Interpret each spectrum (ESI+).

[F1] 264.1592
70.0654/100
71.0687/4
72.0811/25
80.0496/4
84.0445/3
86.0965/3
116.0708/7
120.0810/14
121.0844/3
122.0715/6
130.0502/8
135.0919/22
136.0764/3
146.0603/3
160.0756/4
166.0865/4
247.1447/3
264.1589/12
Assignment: C15H22NO3+; most likely C15H21NO3 as [M+H]+. No structure assigned. Retention 2.1 min.
Assigned peaks: 70.0654 C4H8N+; 72.0811 C4H10N+; 116.0708 C5H10NO2+; 120.0810 C8H10N+; 130.0502 C5H8NO3+; 166.0865 C9H12NO2+ loss of C6H10O; 264.1589 C15H22NO3+ precursor

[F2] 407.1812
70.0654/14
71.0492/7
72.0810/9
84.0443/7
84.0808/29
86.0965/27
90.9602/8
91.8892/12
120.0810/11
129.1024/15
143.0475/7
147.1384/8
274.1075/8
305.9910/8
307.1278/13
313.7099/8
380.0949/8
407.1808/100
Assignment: Low-mass fragments fit 147.1384 C8H19O2+, 129.1024 C6H13N2O+, 120.0810 C8H10N+, 86.0965 C5H12N+, 84.0808 C5H10N+, 84.0443 C4H6NO+, 72.0810 C4H10N+, 71.0492 C4H7O+, 70.0654 C4H8N+. No confident formula. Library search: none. Retention 2.1 min.

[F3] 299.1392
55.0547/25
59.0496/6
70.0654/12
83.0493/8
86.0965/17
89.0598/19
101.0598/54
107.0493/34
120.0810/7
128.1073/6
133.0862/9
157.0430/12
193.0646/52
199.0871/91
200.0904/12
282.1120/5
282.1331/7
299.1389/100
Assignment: Composition C17H19N2O3+; not identified further. This scan alone may not settle the call. Retention 2.2 min.
Assigned peaks: 55.0547 C4H7+; 59.0496 C3H7O+; 70.0654 C4H8N+; 83.0493 C5H7O+; 86.0965 C5H12N+; 101.0598 C5H9O2+; 107.0493 C7H7O+; 120.0810 C8H10N+; 128.1073 C7H14NO+; 193.0646 C14H9O+; 199.0871 C12H11N2O+; 282.1120 C17H16NO3+ loss of NH3; 299.1389 C17H19N2O3+ precursor

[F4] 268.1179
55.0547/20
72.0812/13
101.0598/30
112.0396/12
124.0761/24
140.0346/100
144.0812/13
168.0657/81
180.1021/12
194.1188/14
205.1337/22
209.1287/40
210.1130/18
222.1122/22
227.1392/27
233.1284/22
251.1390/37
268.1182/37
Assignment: C13H18NO5+; most likely C13H17NO5 as [M+H]+. No structure assigned. Retention 2.2 min.
Assigned peaks: 55.0547 C4H7+; 72.0812 C4H10N+; 101.0598 C5H9O2+; 112.0396 C5H6NO2+; 124.0761 C7H10NO+; 140.0346 C6H6NO3+; 144.0812 C10H10N+; 168.0657 C8H10NO3+; 180.1021 C10H14NO2+ loss of C3H4O3; 194.1188 C11H16NO2+ loss of C2H2O3; 210.1130 C11H16NO3+ loss of C2H2O2; 222.1122 C12H16NO3+ loss of CH2O2; 268.1182 C13H18NO5+ precursor

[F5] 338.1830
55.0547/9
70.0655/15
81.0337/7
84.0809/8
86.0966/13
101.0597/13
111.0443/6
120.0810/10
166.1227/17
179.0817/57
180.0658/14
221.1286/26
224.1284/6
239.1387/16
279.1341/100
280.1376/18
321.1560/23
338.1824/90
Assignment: Ion formula probably C15H24N5O4+. Retention 2.3 min.
Assigned peaks: 55.0547 C4H7+; 70.0655 C4H8N+; 81.0337 C5H5O+; 84.0809 C5H10N+; 86.0966 C5H12N+; 101.0597 C5H9O2+; 111.0443 C6H7O2+; 120.0810 C8H10N+; 166.1227 C10H16NO+; 179.0817 C9H11N2O2+; 180.0658 C9H10NO3+; 221.1286 C12H17N2O2+; 224.1284 C12H18NO3+; 239.1387 C12H19N2O3+ loss of C3H5N3O; 279.1341 C14H19N2O4+ loss of CH5N3; 321.1560 C15H21N4O4+ loss of NH3; 338.1824 C15H24N5O4+ precursor

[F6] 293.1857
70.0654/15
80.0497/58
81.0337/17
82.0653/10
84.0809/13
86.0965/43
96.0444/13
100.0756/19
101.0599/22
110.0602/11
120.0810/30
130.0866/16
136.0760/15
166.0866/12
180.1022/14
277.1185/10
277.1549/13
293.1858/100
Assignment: Ion formula probably C16H25N2O3+. Retention 2.4 min.
Assigned peaks: 70.0654 C4H8N+; 80.0497 C5H6N+; 81.0337 C5H5O+; 82.0653 C5H8N+; 84.0809 C5H10N+; 86.0965 C5H12N+; 96.0444 C5H6NO+; 100.0756 C5H10NO+; 101.0599 C5H9O2+; 110.0602 C6H8NO+; 120.0810 C8H10N+; 130.0866 C6H12NO2+; 136.0760 C8H10NO+; 166.0866 C9H12NO2+; 180.1022 C10H14NO2+; 277.1549 C15H21N2O3+ loss of CH4; 293.1858 C16H25N2O3+ precursor

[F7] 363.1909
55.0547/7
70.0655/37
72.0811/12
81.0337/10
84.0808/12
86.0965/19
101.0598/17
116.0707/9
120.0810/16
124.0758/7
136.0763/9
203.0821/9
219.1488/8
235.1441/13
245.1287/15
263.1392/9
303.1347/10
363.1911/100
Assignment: Ion formula probably C19H27N2O5+. Retention 2.4 min.
Assigned peaks: 55.0547 C4H7+; 70.0655 C4H8N+; 72.0811 C4H10N+; 81.0337 C5H5O+; 84.0808 C5H10N+; 86.0965 C5H12N+; 101.0598 C5H9O2+; 116.0707 C5H10NO2+; 120.0810 C8H10N+; 124.0758 C7H10NO+; 136.0763 C8H10NO+; 203.0821 C11H11N2O2+; 219.1488 C13H19N2O+; 235.1441 C13H19N2O2+; 245.1287 C14H17N2O2+; 263.1392 C14H19N2O3+; 303.1347 C16H19N2O4+ loss of C3H8O; 363.1911 C19H27N2O5+ precursor
Candidates for C19H26N2O5 [M+H]+, with the chance of each: CC(C)(C)OC(=O)NC(Cc1ccccc1)C(=O)N1CCCC1C(=O)O 0.33; CC(C)(C)OC(=O)N1CCCC1C(=O)NC(Cc1ccccc1)C(=O)O 0.05; none of these 0.62

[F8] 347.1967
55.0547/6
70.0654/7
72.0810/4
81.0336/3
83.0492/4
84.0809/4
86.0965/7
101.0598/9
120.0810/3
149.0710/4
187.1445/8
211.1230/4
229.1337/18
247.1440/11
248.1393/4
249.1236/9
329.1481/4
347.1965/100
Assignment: Tentative formulas, best first: C19H27N2O4+, score 0.63. Top candidate: [M+H]+ of C19H26N2O4. Under C19H27N2O4+: fragments: 249.1236 C13H17N2O3+, 247.1440 C14H19N2O2+, 229.1337 C14H17N2O+, 211.1230 C14H15N2+, 187.1445 C9H19N2O2+, 149.0710 C8H9N2O+, 120.0810 C8H10N+, 101.0598 C5H9O2+, 86.0965 C5H12N+, 84.0809 C5H10N+, 83.0492 C5H7O+, 81.0336 C5H5O+, 72.0810 C4H10N+, 70.0654 C4H8N+, 55.0547 C4H7+. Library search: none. Retention 2.4 min.

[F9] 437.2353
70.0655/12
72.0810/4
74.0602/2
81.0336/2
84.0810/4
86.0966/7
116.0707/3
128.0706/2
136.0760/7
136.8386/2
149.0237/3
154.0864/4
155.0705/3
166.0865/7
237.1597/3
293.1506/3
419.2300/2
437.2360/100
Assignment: Low-mass fragments fit 166.0865 C9H12NO2+, 155.0705 C8H11O3+, 154.0864 C8H12NO2+, 136.0760 C8H10NO+, 128.0706 C6H10NO2+, 116.0707 C5H10NO2+, 86.0966 C5H12N+, 84.0810 C5H10N+, 81.0336 C5H5O+, 74.0602 C3H8NO+, 72.0810 C4H10N+, 70.0655 C4H8N+. No confident formula. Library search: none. Retention 2.5 min.

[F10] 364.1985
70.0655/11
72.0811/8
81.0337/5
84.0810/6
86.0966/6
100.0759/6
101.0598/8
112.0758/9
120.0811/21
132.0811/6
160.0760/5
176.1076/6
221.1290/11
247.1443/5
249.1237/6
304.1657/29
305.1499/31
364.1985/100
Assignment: Low-mass fragments fit 132.0811 C9H10N+, 120.0811 C8H10N+, 112.0758 C6H10NO+, 101.0598 C5H9O2+, 100.0759 C5H10NO+, 86.0966 C5H12N+, 84.0810 C5H10N+, 81.0337 C5H5O+, 72.0811 C4H10N+, 70.0655 C4H8N+. No confident formula. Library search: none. Retention 2.5 min.

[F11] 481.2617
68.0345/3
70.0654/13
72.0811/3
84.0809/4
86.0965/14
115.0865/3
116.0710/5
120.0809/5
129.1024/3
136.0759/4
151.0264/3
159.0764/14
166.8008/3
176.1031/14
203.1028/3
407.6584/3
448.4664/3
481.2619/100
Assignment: Low-mass fragments fit 159.0764 C6H11N2O3+, 136.0759 C8H10NO+, 129.1024 C6H13N2O+, 120.0809 C8H10N+, 116.0710 C5H10NO2+, 115.0865 C5H11N2O+, 86.0965 C5H12N+, 84.0809 C5H10N+, 72.0811 C4H10N+, 70.0654 C4H8N+. No confident formula. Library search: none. Retention 2.6 min.

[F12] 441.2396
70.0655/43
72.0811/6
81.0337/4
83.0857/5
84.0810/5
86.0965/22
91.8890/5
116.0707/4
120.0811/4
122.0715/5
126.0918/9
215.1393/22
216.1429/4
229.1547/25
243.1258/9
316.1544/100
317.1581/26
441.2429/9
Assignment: Low-mass fragments fit 126.0918 C7H12NO+, 86.0965 C5H12N+, 84.0810 C5H10N+, 83.0857 C6H11+, 72.0811 C4H10N+, 70.0655 C4H8N+. Tentative formulas, best first: C25H33N2O5+, score 0.11. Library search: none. Retention 2.7 min.

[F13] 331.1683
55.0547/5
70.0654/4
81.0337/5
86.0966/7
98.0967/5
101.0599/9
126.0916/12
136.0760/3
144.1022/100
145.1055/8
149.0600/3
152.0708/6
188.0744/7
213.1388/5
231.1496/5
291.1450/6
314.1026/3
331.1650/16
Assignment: C15H27N2O4S+; most likely C15H26N2O4S as [M+H]+. No structure assigned. Retention 2.7 min.
Assigned peaks: 55.0547 C4H7+; 81.0337 C5H5O+; 86.0966 C5H12N+; 98.0967 C6H12N+; 101.0599 C5H9O2+; 126.0916 C7H12NO+; 144.1022 C7H14NO2+; 152.0708 C8H10NO2+; 188.0744 C8H14NO2S+; 213.1388 C14H17N2+; 231.1496 C14H19N2O+

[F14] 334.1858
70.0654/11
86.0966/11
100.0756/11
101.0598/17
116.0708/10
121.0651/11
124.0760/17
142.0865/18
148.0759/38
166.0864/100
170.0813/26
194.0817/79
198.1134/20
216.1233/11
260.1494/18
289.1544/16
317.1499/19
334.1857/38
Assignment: Low-mass fragments fit 170.0813 C8H12NO3+, 142.0865 C7H12NO2+, 124.0760 C7H10NO+, 121.0651 C8H9O+, 116.0708 C5H10NO2+, 101.0598 C5H9O2+, 100.0756 C5H10NO+, 86.0966 C5H12N+, 70.0654 C4H8N+. Tentative formulas, best first: C15H28NO7+, score 0.48. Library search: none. Retention 2.7 min.

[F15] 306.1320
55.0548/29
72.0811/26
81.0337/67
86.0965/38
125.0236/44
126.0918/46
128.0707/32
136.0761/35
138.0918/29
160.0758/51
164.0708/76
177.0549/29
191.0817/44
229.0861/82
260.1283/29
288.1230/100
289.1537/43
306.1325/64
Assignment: C16H20NO5+; most likely C16H19NO5 as [M+H]+. No structure assigned. Retention 2.7 min.
Assigned peaks: 55.0548 C4H7+; 72.0811 C4H10N+; 81.0337 C5H5O+; 86.0965 C5H12N+; 125.0236 C6H5O3+; 126.0918 C7H12NO+; 128.0707 C6H10NO2+; 136.0761 C8H10NO+; 138.0918 C8H12NO+; 160.0758 C10H10NO+; 164.0708 C9H10NO2+; 177.0549 C10H9O3+; 229.0861 C14H13O3+ loss of C2H7NO2; 260.1283 C15H18NO3+ loss of CH2O2; 288.1230 C16H18NO4+ loss of H2O; 306.1325 C16H20NO5+ precursor
